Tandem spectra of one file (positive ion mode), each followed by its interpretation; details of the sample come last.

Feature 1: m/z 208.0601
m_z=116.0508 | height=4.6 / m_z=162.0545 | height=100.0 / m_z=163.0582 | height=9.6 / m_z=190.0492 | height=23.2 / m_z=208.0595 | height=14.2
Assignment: Likely formula C10H9NO4 ([M+H]+, ion C10H10NO4+). A better scan would help confirm this. Retention 87 s.

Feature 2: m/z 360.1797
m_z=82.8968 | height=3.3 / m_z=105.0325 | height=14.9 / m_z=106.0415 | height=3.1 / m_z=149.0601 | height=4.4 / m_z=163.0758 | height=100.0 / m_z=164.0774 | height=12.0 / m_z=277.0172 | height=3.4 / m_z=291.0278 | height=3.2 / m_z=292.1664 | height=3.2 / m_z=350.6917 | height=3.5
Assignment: [M+NH4]+ of C20H22O5; probably Di(propylene glycol) dibenzoate, CC(COCC(C)OC(=O)c1ccccc1)OC(=O)c1ccccc1 or a near isomer. Likely class: Benzene and substituted derivatives. A better scan would help confirm this. Retention 39 s.
Chance of each structure for C20H22O5 [M+NH4]+: 0.46 Di(propylene glycol) dibenzoate, CC(COCC(C)OC(=O)c1ccccc1)OC(=O)c1ccccc1 | 0.19 2-(2-benzoyloxypropoxy)propyl benzoate, CC(COC(=O)c1ccccc1)OCC(C)OC(=O)c1ccccc1 | 0.09 2-(1-benzoyloxypropan-2-yloxy)propyl benzoate, CC(COC(=O)c1ccccc1)OC(C)COC(=O)c1ccccc1 | 0.08 3-(3-benzoyloxypropoxy)propyl benzoate, O=C(OCCCOCCCOC(=O)c1ccccc1)c1ccccc1 | 0.18 not listed

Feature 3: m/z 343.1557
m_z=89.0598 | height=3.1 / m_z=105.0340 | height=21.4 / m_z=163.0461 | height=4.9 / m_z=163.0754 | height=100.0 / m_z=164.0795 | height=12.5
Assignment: Main product ions: 163.0754 C10H11O2+, 105.0340 C7H5O+. [M+H]+ of C20H22O5; best candidate, uncertain: Di(propylene glycol) dibenzoate, CC(COCC(C)OC(=O)c1ccccc1)OC(=O)c1ccccc1. Likely class: Benzene and substituted derivatives. Retention 40 s.
Chance of each structure for C20H22O5 [M+H]+: 0.60 Di(propylene glycol) dibenzoate, CC(COCC(C)OC(=O)c1ccccc1)OC(=O)c1ccccc1 | 0.11 2-(2-benzoyloxypropoxy)propyl benzoate, CC(COC(=O)c1ccccc1)OCC(C)OC(=O)c1ccccc1 | 0.10 3-(3-benzoyloxypropoxy)propyl benzoate, O=C(OCCCOCCCOC(=O)c1ccccc1)c1ccccc1 | 0.09 2-(1-benzoyloxypropan-2-yloxy)propyl benzoate, CC(COC(=O)c1ccccc1)OC(C)COC(=O)c1ccccc1 | 0.10 not listed

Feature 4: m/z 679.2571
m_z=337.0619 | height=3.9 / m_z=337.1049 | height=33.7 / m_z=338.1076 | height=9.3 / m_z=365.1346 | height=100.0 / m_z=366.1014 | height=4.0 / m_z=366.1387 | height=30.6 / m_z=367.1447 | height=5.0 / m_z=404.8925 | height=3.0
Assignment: Candidate ion formulas, none certain: C31H44NaO15+ (76% of fragment height). Retention 70 s.

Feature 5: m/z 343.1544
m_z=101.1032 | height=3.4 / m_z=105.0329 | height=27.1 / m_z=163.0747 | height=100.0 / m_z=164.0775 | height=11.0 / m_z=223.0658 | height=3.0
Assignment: [M+H]+ of C20H22O5; best candidate, uncertain: Di(propylene glycol) dibenzoate, CC(COCC(C)OC(=O)c1ccccc1)OC(=O)c1ccccc1. A better scan would help confirm this. Retention 73 s.
Chance of each structure for C20H22O5 [M+H]+: 0.52 Di(propylene glycol) dibenzoate, CC(COCC(C)OC(=O)c1ccccc1)OC(=O)c1ccccc1 | 0.12 3-(3-benzoyloxypropoxy)propyl benzoate, O=C(OCCCOCCCOC(=O)c1ccccc1)c1ccccc1 | 0.11 2-(2-benzoyloxypropoxy)propyl benzoate, CC(COC(=O)c1ccccc1)OCC(C)OC(=O)c1ccccc1 | 0.25 not listed

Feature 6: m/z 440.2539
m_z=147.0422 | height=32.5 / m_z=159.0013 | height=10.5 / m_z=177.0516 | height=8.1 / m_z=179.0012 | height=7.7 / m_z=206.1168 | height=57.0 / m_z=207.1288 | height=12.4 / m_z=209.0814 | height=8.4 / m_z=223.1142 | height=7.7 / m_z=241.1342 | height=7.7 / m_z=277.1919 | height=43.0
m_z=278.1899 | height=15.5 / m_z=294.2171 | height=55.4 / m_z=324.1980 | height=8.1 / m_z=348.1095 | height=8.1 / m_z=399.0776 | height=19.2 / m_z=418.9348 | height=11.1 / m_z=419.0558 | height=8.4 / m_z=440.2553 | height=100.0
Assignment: Peaks explained: 294.2171 C16H28N3O2+, 277.1919 C16H25N2O2+, 206.1168 C12H16NO2+. Likely formula C25H33N3O4 ([M+H]+, ion C25H34N3O4+). Retention 149 s.
Chance of each structure for C25H33N3O4 [M+H]+: 0.16 O=C(C=Cc1ccc(O)cc1)NCCCCNCCCNC(=O)CCc1ccc(O)cc1 (in silico) | 0.03 O=C(C=Cc1ccc(O)cc1)NCCCNCCCCNC(=O)CCc1ccc(O)cc1 (in silico) | 0.81 not listed

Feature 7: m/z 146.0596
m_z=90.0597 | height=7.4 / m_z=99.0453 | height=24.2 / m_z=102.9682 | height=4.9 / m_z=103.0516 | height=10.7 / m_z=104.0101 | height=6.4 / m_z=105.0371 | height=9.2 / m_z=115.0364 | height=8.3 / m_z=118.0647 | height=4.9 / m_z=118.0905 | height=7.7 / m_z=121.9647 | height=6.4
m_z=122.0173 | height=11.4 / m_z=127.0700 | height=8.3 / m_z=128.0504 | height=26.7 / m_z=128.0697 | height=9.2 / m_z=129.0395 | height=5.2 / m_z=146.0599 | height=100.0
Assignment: Main product ions: 128.0504 C9H6N+, 118.0647 C8H8N+. Best ion formula, uncertain: C9H8NO+. May be an in-source fragment. Retention 129 s.

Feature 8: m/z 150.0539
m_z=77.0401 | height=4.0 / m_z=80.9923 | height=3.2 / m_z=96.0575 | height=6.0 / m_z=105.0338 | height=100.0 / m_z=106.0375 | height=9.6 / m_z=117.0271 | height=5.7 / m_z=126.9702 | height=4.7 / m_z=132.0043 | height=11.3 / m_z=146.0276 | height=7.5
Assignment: Candidate ion formulas, none certain: C8H8NO2+ (42% of fragment height). Retention 115 s.

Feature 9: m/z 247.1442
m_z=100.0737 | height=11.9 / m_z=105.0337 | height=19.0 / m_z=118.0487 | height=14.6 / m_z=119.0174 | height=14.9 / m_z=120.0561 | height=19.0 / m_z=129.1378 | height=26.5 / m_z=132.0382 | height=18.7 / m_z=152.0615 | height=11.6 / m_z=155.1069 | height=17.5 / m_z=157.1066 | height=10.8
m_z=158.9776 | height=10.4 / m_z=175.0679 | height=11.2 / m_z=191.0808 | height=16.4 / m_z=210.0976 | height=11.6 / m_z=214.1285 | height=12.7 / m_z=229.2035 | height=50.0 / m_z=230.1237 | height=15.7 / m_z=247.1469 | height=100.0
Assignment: Mass differences fit C4H8 to 191.0808. Retention 148 s.

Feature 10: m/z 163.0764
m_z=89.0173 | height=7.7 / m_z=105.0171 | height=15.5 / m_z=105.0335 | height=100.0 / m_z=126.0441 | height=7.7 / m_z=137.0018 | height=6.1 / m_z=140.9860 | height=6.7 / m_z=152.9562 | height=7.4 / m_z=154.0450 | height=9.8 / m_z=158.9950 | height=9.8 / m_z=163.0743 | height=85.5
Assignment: Likely formula C10H10O2 ([M+H]+, ion C10H11O2+). Retention 98 s.
Chance of each structure for C10H10O2 [M+H]+: 0.28 Benzoylacetone, CC(=O)CC(=O)c1ccccc1 | 0.05 Allyl benzoate, C=CCOC(=O)c1ccccc1 | 0.04 1-(7-methoxycyclohepta-1,3,4,6-tetraen-1-yl)ethanone, COC1=CC=C=CC=C1C(C)=O | 0.63 not listed

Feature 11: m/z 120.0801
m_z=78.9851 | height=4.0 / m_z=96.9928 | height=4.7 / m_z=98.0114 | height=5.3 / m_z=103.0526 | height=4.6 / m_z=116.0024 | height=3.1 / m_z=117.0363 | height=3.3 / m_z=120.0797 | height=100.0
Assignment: Composition C8H10N+; not identified further. A better scan would help confirm this. Retention 33 s.

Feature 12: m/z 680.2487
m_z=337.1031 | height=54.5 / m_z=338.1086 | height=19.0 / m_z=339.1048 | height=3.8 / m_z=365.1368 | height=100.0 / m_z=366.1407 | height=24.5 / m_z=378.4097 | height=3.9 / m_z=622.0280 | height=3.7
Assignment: Candidate ion formulas, none certain: C39H38NO10+ (75% of fragment height). Retention 65 s.

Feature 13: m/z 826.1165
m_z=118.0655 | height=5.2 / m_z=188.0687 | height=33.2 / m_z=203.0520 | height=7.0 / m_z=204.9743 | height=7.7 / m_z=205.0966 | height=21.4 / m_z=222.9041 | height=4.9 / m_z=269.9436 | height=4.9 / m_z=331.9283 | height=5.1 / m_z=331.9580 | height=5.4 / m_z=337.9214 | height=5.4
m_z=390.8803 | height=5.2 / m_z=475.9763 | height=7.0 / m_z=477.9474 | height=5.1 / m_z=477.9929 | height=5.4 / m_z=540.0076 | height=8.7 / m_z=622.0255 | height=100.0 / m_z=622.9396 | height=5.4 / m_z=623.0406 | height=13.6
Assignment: Mass differences fit C8H13NO5 to 623.0406. By mass alone: 118.0655 C8H8N+. Retention 55 s.

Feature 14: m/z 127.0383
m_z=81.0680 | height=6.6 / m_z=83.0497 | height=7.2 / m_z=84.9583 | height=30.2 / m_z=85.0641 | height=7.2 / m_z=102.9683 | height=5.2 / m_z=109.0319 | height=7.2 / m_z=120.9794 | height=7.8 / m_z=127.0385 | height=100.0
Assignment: Likely inorganic or metal-containing ion. Retention 62 s.

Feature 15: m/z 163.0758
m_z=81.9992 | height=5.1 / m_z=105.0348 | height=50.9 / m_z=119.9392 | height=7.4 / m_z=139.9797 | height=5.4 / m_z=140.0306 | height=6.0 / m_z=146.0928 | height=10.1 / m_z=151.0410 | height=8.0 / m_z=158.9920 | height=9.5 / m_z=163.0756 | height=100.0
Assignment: Likely formula C10H10O2 ([M+H]+, ion C10H11O2+). Retention 69 s.
Chance of each structure for C10H10O2 [M+H]+: 0.17 1-(7-methoxycyclohepta-1,3,4,6-tetraen-1-yl)ethanone, COC1=CC=C=CC=C1C(C)=O | 0.15 Benzoylacetone, CC(=O)CC(=O)c1ccccc1 | 0.13 Allyl benzoate, C=CCOC(=O)c1ccccc1 | 0.55 not listed

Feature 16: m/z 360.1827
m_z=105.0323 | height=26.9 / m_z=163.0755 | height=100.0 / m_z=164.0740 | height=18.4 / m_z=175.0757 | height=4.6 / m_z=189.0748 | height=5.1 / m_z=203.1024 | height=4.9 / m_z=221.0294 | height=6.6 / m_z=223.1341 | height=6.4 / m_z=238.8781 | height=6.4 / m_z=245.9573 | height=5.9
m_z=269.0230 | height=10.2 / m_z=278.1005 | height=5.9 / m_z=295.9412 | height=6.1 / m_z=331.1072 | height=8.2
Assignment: Assigned ions: 278.1005 C14H16NO5+, 223.1341 C13H19O3+, 189.0748 C8H13O5+, 175.0757 C11H11O2+, 163.0755 C10H11O2+, 105.0323 C7H5O+. [M+NH4]+ of C20H22O5; best candidate, uncertain: Di(propylene glycol) dibenzoate, CC(COCC(C)OC(=O)c1ccccc1)OC(=O)c1ccccc1. Likely class: Benzene and substituted derivatives. Retention 66 s.
Chance of each structure for C20H22O5 [M+NH4]+: 0.60 Di(propylene glycol) dibenzoate, CC(COCC(C)OC(=O)c1ccccc1)OC(=O)c1ccccc1 | 0.14 2-(2-benzoyloxypropoxy)propyl benzoate, CC(COC(=O)c1ccccc1)OCC(C)OC(=O)c1ccccc1 | 0.06 2-(1-benzoyloxypropan-2-yloxy)propyl benzoate, CC(COC(=O)c1ccccc1)OC(C)COC(=O)c1ccccc1 | 0.04 3-(3-benzoyloxypropoxy)propyl benzoate, O=C(OCCCOCCCOC(=O)c1ccccc1)c1ccccc1 | 0.16 not listed

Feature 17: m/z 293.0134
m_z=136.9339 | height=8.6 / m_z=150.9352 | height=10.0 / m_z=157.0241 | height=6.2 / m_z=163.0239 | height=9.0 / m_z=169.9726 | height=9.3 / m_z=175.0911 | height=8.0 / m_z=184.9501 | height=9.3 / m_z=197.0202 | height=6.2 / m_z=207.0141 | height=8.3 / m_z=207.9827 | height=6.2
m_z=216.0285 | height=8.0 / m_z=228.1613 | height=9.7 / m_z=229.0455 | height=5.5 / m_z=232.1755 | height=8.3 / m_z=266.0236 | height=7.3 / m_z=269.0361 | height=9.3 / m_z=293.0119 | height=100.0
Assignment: Best ion formula, uncertain: C9H10N4NaO2S2+. A better scan would help confirm this. Retention 131 s.

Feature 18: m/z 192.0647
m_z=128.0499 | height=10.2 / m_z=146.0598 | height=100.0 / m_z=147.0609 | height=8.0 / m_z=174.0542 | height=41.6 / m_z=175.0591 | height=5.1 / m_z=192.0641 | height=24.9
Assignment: Peaks explained: 174.0542 C10H8NO2+, 146.0598 C9H8NO+, 128.0499 C9H6N+. Likely (2-oxo-2,3-dihydro-1H-indol-3-yl)acetic acid, O=C(O)CC1C(O)=Nc2ccccc21 (C10H9NO3, [M+H]+). Likely class: Indoles and derivatives. Retention 127 s.
Chance of each structure for C10H9NO3 [M+H]+: 0.78 (2-oxo-2,3-dihydro-1H-indol-3-yl)acetic acid, O=C(O)CC1C(O)=Nc2ccccc21 | 0.03 4-hydroxy-1,2-dihydroquinoline-2-carboxylic acid, O=C(O)C1C=C(O)c2ccccc2N1 | 0.19 not listed

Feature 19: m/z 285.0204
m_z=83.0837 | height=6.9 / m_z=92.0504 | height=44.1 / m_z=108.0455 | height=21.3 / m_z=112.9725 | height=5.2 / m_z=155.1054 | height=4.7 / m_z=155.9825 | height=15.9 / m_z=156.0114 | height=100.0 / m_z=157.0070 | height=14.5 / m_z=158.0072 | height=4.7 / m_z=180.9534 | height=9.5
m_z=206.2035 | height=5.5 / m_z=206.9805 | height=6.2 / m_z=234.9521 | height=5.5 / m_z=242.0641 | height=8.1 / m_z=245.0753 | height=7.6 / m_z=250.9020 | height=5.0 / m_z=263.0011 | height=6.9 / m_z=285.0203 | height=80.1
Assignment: Assigned ions: 156.0114 C6H6NO2S+, 92.0504 C6H6N+. [M+H]+ of C10H9ClN4O2S; best candidate, uncertain: Sulfachloropyridazine, Nc1ccc(S(=O)(=O)Nc2ccc(Cl)nn2)cc1. Likely class: Benzene and substituted derivatives. Retention 150 s.
Chance of each structure for C10H9ClN4O2S [M+H]+: 0.56 Sulfachloropyridazine, Nc1ccc(S(=O)(=O)Nc2ccc(Cl)nn2)cc1 | 0.23 Sulfaclozine, Nc1ccc(S(=O)(=O)Nc2cncc(Cl)n2)cc1 | 0.21 not listed

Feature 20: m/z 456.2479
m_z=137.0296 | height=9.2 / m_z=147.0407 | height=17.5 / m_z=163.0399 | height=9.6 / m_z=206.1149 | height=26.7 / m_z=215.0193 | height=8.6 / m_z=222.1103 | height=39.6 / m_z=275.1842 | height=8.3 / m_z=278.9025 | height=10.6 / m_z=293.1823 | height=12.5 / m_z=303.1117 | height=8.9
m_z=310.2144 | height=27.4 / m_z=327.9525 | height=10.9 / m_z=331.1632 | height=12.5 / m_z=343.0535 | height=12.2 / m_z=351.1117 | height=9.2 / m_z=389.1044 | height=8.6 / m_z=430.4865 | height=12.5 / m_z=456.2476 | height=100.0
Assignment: Best ion formula, uncertain: C25H34N3O5+. A better scan would help confirm this. Retention 149 s.

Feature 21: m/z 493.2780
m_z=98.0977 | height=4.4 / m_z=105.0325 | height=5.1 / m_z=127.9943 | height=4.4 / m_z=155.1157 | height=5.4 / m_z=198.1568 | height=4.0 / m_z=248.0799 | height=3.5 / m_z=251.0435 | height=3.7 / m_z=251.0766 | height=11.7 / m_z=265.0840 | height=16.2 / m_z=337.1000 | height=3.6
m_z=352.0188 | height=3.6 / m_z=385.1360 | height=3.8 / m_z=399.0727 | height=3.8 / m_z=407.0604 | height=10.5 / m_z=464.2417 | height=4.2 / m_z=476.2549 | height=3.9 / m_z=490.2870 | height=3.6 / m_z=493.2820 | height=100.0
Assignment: Best ion formula, uncertain: C28H37N4O4+. A better scan would help confirm this. Retention 146 s.

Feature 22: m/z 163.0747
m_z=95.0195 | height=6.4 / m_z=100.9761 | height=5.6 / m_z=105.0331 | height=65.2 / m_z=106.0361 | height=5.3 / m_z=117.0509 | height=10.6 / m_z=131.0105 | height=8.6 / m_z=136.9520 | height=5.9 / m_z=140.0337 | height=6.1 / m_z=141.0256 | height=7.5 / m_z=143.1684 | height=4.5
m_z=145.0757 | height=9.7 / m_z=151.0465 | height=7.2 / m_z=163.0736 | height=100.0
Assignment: Candidate ion formulas, none certain: C10H11O2+ (22% of fragment height). Retention 37 s.

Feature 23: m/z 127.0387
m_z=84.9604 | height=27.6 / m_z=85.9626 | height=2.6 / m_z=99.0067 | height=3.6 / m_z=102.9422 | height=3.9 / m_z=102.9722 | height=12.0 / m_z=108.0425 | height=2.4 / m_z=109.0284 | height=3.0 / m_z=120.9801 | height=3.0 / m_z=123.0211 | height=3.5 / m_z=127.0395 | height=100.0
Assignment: Peaks explained: 109.0284 C6H5O2+, 99.0067 C4H3O3+. Best ion formula, uncertain: C6H7O3+. Retention 37 s.

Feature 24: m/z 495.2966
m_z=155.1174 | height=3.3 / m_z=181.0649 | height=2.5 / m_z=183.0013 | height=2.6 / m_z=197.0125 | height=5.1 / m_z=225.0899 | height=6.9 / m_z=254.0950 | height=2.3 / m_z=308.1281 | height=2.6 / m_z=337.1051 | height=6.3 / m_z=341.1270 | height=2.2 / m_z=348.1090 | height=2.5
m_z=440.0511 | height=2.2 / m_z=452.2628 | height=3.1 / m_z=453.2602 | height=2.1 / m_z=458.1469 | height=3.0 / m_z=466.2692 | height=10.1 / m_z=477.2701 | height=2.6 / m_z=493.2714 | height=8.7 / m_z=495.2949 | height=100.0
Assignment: Composition C28H39N4O4+; not identified further. A better scan would help confirm this. Retention 137 s.

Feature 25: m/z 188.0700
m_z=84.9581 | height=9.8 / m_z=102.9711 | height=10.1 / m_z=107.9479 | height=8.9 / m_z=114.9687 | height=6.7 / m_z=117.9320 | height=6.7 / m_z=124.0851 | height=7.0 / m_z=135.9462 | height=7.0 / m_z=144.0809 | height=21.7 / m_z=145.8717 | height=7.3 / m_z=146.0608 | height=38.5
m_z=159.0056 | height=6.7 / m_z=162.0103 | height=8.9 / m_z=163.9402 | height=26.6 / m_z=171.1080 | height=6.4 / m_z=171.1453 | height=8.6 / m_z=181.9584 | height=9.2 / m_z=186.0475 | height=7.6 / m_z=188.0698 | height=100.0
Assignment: Composition C11H10NO2+; not identified further. A better scan would help confirm this. Retention 52 s.

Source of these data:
Organism: Homo sapiens
Mass spectrometer: impact
Material: feces
Method: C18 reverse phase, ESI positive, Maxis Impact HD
Extract: ethanol-water (9:1)
Time: day 12
Clinical group: healthy
Title: Malawi Legume Study
